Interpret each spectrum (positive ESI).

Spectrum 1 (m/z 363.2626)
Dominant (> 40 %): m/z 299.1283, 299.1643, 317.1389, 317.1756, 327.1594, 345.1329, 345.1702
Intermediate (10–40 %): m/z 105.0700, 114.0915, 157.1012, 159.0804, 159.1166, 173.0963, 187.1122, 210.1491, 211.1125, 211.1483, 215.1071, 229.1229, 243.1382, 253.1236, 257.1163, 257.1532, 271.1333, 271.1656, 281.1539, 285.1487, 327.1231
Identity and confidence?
By mass alone: 159.1166 C12H15+, 157.1012 C12H13+, 114.0915 C6H12NO+, 105.0700 C8H9+. Observed at 5.9 min.

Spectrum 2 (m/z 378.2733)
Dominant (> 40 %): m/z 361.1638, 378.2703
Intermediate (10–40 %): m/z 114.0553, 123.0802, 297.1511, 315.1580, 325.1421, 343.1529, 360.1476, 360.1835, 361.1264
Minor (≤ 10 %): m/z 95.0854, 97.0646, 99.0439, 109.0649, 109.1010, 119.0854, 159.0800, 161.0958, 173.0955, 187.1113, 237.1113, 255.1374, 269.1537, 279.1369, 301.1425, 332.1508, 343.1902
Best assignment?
By mass alone: 161.0958 C11H13O+, 119.0854 C9H11+, 114.0553 C5H8NO2+, 109.1010 C8H13+, 109.0649 C7H9O+, 99.0439 C5H7O2+, 97.0646 C6H9O+, 95.0854 C7H11+. Observed at 6.1 min.

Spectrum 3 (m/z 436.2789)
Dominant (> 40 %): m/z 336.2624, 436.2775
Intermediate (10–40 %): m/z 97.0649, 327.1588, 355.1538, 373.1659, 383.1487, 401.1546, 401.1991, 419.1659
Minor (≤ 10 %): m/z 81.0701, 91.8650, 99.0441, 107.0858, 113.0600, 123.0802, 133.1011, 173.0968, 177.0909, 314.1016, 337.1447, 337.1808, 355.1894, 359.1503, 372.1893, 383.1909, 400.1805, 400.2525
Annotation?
Composition C21H39N3NaO5+; not identified further. Another ion of the same compound would help confirm this. Observed at 6.1 min.

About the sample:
Source given for the study: environmental samples
Instrument: Q Exactive
Material: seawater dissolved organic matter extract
Setting: dark incubation experiment
Extract: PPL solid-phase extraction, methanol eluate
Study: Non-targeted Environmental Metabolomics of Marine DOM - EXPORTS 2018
